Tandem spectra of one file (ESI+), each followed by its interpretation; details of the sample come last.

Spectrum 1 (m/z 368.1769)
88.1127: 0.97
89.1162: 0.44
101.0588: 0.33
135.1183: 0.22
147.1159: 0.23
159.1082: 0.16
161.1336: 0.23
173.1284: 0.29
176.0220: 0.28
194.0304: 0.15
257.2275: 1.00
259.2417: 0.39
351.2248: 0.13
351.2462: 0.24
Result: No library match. No formula scored well. Fragments with one fitting formula: 147.1159 C11H15+, 88.1127 C5H14N+. RT = 10.9 min

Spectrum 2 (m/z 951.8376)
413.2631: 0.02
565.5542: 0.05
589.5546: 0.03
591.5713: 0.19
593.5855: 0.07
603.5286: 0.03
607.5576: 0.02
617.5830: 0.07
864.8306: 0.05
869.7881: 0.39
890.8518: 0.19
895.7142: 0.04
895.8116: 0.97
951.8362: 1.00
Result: Tentative composition C60H112NaO6+. RT = 11.2 min.
Peaks:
- 565.5542: C37H73O3+
- 593.5855: C39H77O3+
- 869.7881: C55H106NaO5+
- 951.8362: C60H112NaO6+ (precursor)

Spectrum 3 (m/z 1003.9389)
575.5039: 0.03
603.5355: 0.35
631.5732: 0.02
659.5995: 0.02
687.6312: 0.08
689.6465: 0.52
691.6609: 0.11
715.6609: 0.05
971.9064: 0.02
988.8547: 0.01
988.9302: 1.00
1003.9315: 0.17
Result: The ion is C63H123N2O6+. This ion alone may not settle the call. RT = 11.5 min

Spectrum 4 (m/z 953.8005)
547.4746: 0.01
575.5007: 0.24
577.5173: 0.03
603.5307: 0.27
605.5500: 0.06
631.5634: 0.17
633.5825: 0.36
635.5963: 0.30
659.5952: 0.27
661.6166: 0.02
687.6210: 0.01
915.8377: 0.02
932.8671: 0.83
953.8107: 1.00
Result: Tentative composition C59H110KO6+. This ion alone may not settle the call. Estimated probability 0.69. RT = 11.1 min.
Peaks:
- 575.5007: C37H67O4+
- 603.5307: C39H71O4+
- 605.5500: C39H73O4+
- 631.5634: C41H75O4+
- 633.5825: C41H77O4+
- 635.5963: C41H79O4+
- 659.5952: C43H79O4+

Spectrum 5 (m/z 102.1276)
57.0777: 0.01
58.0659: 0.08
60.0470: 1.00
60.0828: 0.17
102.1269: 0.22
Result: Tentative composition C6H16N+. Some main peaks are unassigned, so the spectrum may be mixed. RT = 17.4 min

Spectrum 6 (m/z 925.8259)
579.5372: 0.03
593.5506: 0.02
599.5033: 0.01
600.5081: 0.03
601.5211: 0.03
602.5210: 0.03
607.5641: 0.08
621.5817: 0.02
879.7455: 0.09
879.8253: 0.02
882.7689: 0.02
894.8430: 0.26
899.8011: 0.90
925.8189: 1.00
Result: Tentative composition C60H109O6+. RT = 11.1 min.
Peaks:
- 607.5641: C39H75O4+
- 899.8011: C58H107O6+
- 925.8189: C60H109O6+ (precursor)

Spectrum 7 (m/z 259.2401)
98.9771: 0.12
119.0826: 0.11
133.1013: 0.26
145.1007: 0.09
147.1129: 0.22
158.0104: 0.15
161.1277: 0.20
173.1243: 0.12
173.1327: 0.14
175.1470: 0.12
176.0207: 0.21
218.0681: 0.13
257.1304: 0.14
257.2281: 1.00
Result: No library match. No formula scored well. Fragments with one fitting formula: 145.1007 C11H13+. RT = 10.9 min

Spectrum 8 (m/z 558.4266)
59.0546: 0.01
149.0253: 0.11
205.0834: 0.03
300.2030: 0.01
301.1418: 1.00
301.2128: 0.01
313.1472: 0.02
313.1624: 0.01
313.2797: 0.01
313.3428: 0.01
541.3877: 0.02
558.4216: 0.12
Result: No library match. Formula candidates: C33H56N3O4+ (81% of fragment height). RT = 11.1 min

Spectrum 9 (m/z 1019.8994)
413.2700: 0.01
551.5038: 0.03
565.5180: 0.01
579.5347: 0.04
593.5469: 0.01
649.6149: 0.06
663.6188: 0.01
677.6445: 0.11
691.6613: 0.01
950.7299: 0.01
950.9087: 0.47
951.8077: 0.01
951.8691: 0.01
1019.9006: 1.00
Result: The ion is C65H120NaO6+. This ion alone may not settle the call. RT = 11.6 min

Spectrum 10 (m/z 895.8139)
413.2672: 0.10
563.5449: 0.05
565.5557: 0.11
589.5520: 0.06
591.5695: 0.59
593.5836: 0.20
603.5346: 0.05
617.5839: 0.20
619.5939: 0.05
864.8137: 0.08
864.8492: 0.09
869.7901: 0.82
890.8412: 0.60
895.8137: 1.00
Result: Tentative composition C57H108NaO5+. RT = 11.2 min.
Peaks:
- 565.5557: C37H73O3+
- 593.5836: C39H77O3+
- 895.8137: C57H108NaO5+ (precursor)

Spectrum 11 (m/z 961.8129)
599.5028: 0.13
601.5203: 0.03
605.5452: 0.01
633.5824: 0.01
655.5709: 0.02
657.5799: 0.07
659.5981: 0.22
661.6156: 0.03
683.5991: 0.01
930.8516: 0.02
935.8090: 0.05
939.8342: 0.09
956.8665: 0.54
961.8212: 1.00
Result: Tentative composition C61H110NaO6+. RT = 10.9 min

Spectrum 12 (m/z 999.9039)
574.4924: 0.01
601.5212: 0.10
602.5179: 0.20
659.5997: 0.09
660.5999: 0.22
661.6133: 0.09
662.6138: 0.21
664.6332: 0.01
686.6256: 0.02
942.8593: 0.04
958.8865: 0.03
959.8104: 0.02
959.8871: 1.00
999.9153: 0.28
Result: Tentative composition C63H119N2O6+. This ion alone may not settle the call. Estimated probability 0.89. RT = 11.1 min.
Peaks:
- 601.5212: C39H69O4+
- 659.5997: C43H79O4+
- 661.6133: C43H81O4+
- 959.8871: C61H117NO6+•
- 999.9153: C63H119N2O6+ (precursor)

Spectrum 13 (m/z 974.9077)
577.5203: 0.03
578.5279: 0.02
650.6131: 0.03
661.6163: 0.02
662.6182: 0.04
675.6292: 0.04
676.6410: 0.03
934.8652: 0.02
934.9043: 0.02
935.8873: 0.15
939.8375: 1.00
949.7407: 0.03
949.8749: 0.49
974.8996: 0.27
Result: Tentative composition C62H120NO6+. This scan alone may not settle the call. Some main peaks are unassigned, so the spectrum may be mixed. RT = 11.3 min

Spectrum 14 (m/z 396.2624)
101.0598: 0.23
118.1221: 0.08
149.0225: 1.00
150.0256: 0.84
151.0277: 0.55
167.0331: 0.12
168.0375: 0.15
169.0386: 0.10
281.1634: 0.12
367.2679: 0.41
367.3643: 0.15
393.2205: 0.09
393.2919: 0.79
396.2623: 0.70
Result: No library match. No formula scored well. Fragments with one fitting formula: 118.1221 C6H16NO+. RT = 11.2 min

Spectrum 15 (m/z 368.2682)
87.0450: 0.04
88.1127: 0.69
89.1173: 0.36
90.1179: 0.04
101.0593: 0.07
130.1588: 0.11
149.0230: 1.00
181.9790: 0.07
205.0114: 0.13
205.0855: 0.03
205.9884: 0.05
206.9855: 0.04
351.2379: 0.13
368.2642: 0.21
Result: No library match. No formula scored well. Fragments with one fitting formula: 130.1588 C8H20N+, 88.1127 C5H14N+. RT = 11.3 min

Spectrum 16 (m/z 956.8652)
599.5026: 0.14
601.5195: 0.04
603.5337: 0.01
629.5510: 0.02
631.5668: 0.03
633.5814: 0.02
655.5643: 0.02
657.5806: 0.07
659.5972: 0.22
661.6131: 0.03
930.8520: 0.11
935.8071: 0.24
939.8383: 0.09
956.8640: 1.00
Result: The ion is C61H114NO6+. Class: Glycerolipids. Estimated probability 0.99. RT = 10.9 min.
Peaks:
- 599.5026: C39H67O4+
- 601.5195: C39H69O4+
- 603.5337: C39H71O4+
- 629.5510: C41H73O4+
- 631.5668: C41H75O4+
- 633.5814: C41H77O4+
- 655.5643: C43H75O4+
- 657.5806: C43H77O4+
- 659.5972: C43H79O4+
- 661.6131: C43H81O4+
- 930.8520: C59H112NO6+
- 939.8383: C61H111O6+
- 956.8640: C61H114NO6+ (precursor)

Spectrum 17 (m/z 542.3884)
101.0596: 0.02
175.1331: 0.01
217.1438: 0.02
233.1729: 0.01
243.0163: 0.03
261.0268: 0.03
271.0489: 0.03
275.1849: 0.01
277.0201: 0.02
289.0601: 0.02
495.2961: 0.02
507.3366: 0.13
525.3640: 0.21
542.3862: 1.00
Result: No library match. Formula candidates: C26H56NO10+ (85% of fragment height). RT = 12.4 min

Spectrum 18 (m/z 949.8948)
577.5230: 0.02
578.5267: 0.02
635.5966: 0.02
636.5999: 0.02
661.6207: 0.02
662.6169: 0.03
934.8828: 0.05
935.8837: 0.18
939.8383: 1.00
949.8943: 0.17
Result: The ion is C59H117N2O6+. This ion alone may not settle the call. Some main peaks are unassigned, so the spectrum may be mixed. RT = 11.3 min

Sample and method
Run type: pooled QC
Method: QTOF positive mode
Project: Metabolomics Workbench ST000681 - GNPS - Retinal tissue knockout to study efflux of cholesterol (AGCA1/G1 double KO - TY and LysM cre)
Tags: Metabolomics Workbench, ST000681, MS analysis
